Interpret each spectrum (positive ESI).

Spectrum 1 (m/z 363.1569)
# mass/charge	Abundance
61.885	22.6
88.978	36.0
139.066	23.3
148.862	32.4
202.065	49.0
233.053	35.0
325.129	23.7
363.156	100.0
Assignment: Best ion formula, uncertain: C21H24NaO4+. Another ion of the same compound would help confirm this. Much of the strong signal is not assigned to this ion. Retention 172 s. CE 23.

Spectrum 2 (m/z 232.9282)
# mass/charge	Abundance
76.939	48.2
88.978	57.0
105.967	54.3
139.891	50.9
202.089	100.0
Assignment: Likely inorganic or metal-containing ion. (p = 0.65) The spectrum may be mixed. Retention 163 s. CE 23.

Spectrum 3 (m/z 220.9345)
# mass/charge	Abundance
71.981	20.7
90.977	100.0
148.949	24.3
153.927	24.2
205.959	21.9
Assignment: Likely inorganic or metal-containing ion. (p = 0.65) The spectrum may be mixed. Retention 227 s. CE 23.

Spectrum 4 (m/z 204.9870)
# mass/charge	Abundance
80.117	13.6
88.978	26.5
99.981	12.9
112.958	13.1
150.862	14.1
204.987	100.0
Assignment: Likely inorganic or metal-containing ion. (p = 0.65). Retention 159 s. CE 23.

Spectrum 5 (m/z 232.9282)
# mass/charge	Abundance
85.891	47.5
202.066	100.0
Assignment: Best ion formula, uncertain: C5H3ClNaO5S+. Another ion of the same compound would help confirm this. The spectrum may be mixed. Retention 194 s. CE 23.

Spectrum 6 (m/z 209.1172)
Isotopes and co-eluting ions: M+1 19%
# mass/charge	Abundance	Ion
83.901	4.4
103.141	5.0
135.080	89.1	C9H11O+ loss of C3H6O2
150.926	5.3
182.206	5.4
195.866	6.3
209.117	100.0	precursor
Assignment: Best ion formula, uncertain: C12H17O3+. (p = 0.82). Retention 175 s. CE 23.

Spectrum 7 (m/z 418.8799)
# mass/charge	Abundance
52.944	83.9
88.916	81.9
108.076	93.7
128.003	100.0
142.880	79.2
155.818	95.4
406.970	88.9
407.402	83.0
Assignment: Likely inorganic or metal-containing ion. (p = 0.65) The spectrum may be mixed. Retention 167 s. CE 23.

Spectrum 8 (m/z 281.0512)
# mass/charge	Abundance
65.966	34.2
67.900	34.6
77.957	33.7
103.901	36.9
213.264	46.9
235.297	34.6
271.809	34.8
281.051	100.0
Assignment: Likely inorganic or metal-containing ion. (p = 0.65). Retention 197 s. CE 23.

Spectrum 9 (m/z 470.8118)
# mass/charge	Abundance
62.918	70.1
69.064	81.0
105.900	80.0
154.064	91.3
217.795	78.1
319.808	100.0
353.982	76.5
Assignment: Likely inorganic or metal-containing ion. (p = 0.65). Retention 165 s. CE 23.

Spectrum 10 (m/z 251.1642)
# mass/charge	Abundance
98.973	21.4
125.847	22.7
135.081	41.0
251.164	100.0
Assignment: Best ion formula, uncertain: C15H23O3+. The spectrum may be mixed. Retention 150 s. CE 23.

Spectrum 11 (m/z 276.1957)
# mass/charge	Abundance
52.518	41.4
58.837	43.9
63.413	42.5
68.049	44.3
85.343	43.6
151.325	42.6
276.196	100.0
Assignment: Best ion formula, uncertain: C17H26NO2+. Another ion of the same compound would help confirm this. Much of the strong signal is not assigned to this ion. Retention 246 s. CE 23.

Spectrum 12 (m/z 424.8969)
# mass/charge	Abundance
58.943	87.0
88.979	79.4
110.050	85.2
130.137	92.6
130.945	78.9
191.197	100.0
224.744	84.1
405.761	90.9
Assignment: Likely inorganic or metal-containing ion. (p = 0.65) The spectrum may be mixed. Retention 154 s. CE 23.

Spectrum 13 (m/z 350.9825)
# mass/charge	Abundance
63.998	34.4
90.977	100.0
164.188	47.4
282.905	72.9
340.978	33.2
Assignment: Likely inorganic or metal-containing ion. (p = 0.65). Retention 226 s. CE 23.

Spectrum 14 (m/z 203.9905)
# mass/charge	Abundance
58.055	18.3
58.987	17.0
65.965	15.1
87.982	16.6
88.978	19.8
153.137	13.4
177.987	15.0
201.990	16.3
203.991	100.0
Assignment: Likely inorganic or metal-containing ion. (p = 0.65). Retention 153 s. CE 23.

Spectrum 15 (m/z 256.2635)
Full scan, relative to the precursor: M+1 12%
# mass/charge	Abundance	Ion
102.091	0.5	C5H12NO+ loss of C11H22
247.827	0.5
256.263	100.0	precursor
Assignment: Best ion formula, uncertain: C16H34NO+. Another ion of the same compound would help confirm this. (p = 0.69). Retention 183 s. CE 23.

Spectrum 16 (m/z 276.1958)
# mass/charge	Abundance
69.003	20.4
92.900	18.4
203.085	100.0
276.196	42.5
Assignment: Best ion formula, uncertain: C17H26NO2+. Another ion of the same compound would help confirm this. Much of the strong signal is not assigned to this ion. Retention 222 s. CE 23.

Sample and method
Organism or sample type: Homo sapiens
Acquired on: Thermo Orbitrap Exploris 240
Study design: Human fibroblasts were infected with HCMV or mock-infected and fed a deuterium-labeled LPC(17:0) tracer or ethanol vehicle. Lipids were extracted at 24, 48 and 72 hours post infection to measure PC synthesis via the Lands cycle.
Treatment: HCMV infection (TB40/E-GFP)
Strain: HFF-hTERT fibroblasts
Time: 48 hours post infection
Material: cultured fibroblast cells
Run details: chromatography: Reversed phase; Phenomenex Kinetex C18 (100 x 2.1mm,2.6um)
Study: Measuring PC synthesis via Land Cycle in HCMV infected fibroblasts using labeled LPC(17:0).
